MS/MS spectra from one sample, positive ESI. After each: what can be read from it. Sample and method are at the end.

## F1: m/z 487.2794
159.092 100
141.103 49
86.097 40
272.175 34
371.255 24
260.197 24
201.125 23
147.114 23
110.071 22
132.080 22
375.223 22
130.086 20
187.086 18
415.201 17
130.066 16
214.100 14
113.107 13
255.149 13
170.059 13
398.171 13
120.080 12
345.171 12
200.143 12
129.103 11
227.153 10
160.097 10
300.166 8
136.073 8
Fragments with one fitting formula: 159.092 C10H11N2+, 141.103 C7H13N2O+, 132.080 C9H10N+, 130.066 C9H8N+, 113.107 C6H13N2+, 110.071 C5H8N3+. Commonly read as 159.092 (tryptophan immonium), 130.066 (indole methylene), 110.071 (histidine immonium), though other structures fit. No confident formula. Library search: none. Retention 4.5 min.

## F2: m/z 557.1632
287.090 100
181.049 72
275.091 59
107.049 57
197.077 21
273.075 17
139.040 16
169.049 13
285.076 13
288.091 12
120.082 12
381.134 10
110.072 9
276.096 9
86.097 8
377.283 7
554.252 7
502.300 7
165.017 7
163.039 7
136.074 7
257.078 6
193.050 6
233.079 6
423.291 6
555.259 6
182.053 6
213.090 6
Fragments with one fitting formula: 107.049 C7H7O+, 86.097 C5H12N+. No confident formula. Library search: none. Retention 4.6 min.

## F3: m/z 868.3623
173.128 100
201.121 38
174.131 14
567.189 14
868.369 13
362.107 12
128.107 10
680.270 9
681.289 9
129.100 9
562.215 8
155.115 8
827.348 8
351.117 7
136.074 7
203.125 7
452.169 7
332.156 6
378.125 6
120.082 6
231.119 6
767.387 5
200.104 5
Fragments with one fitting formula: 173.128 C8H17N2O2+, 128.107 C7H14NO+. No confident formula. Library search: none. Retention 5.0 min.

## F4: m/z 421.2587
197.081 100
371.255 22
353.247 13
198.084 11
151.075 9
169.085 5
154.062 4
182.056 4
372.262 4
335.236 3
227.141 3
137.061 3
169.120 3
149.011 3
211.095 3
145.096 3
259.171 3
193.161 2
Ion formula probably C24H37O6+. A better scan would help confirm this. Estimated probability 0.84. Retention 5.2 min.
Annotated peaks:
  151.075: C9H11O2+
  169.085: C9H13O3+
  197.081: C10H13O4+

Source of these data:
Source: Mus musculus
MS platform: impact
Method: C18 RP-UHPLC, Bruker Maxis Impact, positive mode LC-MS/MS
